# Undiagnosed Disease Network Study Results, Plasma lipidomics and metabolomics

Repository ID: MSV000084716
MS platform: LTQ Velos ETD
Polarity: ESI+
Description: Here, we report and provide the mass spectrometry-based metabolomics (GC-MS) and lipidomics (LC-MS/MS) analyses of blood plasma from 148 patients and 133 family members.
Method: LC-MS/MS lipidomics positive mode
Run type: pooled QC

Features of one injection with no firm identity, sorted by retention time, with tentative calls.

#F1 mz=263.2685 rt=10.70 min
104.992, 13
123.080, 3
132.138, 100 = C7H18NO+
137.096, 4
203.106, 3
217.122, 3
245.117, 5
245.153, 8
245.189, 3
245.226, 9
Identity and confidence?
Ion formula probably C14H35N2O2+. Estimated probability 0.74.

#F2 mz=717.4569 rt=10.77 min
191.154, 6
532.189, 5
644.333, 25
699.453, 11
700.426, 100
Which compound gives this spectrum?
Ion formula probably C42H61N4O6+. A better scan would help confirm this.

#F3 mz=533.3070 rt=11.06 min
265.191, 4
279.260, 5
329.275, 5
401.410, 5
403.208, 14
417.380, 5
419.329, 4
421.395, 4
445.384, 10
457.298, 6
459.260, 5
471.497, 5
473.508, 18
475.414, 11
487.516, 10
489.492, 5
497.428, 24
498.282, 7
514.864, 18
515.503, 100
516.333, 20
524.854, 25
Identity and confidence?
Ion formula probably C28H46NaO8+. A better scan would help confirm this.

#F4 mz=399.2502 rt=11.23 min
199.060, 16
255.170, 3
299.176, 100 = C16H28O3P+
381.328, 10
What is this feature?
[M+H]+ of C18H39O7P, probably Tri(butoxyethyl)phosphate, CCCCOCCOP(=O)(OCCOCCCC)OCCOCCCC. A better scan would help confirm this. Estimated probability 0.85.
Chance of each structure for C18H39O7P [M+H]+: Tri(butoxyethyl)phosphate, CCCCOCCOP(=O)(OCCOCCCC)OCCOCCCC 0.85; not listed 0.15

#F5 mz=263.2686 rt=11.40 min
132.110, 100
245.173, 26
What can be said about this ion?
Ion formula probably C14H35N2O2+. A better scan would help confirm this. Some main peaks are unassigned, so the spectrum may be mixed.

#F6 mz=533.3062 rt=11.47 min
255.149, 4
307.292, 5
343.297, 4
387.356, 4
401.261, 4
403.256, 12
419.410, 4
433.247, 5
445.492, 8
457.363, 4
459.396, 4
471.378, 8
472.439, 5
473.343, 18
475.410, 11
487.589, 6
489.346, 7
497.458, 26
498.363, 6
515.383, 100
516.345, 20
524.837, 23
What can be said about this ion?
Ion formula probably C28H46NaO8+. A better scan would help confirm this.

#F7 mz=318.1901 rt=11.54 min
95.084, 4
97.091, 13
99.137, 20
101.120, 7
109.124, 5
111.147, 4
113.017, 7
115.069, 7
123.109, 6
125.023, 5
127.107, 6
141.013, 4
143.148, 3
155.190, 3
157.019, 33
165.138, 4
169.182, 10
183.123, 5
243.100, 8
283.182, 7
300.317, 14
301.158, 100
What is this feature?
Ion formula probably C15H28NO6+. A better scan would help confirm this. Some main peaks are unassigned, so the spectrum may be mixed.

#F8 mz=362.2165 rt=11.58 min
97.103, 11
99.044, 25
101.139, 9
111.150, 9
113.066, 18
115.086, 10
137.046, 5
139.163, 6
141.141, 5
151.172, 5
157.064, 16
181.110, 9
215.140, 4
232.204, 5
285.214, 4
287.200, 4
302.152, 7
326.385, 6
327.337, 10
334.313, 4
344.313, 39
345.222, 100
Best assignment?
Ion formula C17H32NO7+; adduct and structure open. A better scan would help confirm this.

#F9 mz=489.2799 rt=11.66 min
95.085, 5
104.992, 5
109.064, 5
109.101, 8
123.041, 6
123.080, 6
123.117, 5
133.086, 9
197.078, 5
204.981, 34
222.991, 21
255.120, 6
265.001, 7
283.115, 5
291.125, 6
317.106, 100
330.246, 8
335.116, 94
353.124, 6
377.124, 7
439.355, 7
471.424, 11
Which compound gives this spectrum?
Small ions: 133.086 C6H13O3+, 123.080 C8H11O+, 109.101 C8H13+.

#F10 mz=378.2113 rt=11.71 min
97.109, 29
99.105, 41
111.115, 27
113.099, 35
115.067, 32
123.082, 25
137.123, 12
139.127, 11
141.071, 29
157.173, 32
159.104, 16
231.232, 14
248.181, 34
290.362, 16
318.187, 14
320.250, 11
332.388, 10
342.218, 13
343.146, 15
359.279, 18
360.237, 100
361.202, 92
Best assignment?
Unassigned.

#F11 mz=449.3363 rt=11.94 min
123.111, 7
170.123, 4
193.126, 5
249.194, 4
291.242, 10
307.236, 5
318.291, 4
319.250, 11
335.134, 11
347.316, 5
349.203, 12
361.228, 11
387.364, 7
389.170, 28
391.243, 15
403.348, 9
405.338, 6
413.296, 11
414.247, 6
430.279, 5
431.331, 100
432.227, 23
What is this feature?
Ion formula probably C26H45N2O4+.

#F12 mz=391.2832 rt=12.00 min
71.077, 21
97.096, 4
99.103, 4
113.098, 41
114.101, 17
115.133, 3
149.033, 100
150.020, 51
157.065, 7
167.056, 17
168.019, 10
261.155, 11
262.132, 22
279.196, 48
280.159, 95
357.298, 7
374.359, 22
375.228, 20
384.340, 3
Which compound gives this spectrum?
Ion formula probably C24H39O4+. Some main peaks are unassigned, so the spectrum may be mixed.

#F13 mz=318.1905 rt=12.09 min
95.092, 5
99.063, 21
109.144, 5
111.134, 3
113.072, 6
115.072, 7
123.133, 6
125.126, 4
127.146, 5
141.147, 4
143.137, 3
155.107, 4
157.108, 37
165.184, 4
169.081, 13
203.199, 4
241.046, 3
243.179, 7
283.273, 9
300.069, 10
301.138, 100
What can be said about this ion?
Ion formula C15H28NO6+; adduct and structure open. A better scan would help confirm this. Some main peaks are unassigned, so the spectrum may be mixed.

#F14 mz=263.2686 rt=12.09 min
104.992, 14
123.080, 3
132.138, 100 = C7H18NO+
245.117, 4
245.153, 8
245.226, 4
Best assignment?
Ion formula probably C14H35N2O2+. Estimated probability 0.74.

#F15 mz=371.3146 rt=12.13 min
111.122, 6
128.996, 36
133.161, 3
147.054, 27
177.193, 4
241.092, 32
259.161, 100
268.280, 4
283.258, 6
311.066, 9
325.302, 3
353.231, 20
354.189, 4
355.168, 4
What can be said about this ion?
Ion formula C22H43O4+; adduct and structure open. A better scan would help confirm this. Some main peaks are unassigned, so the spectrum may be mixed.
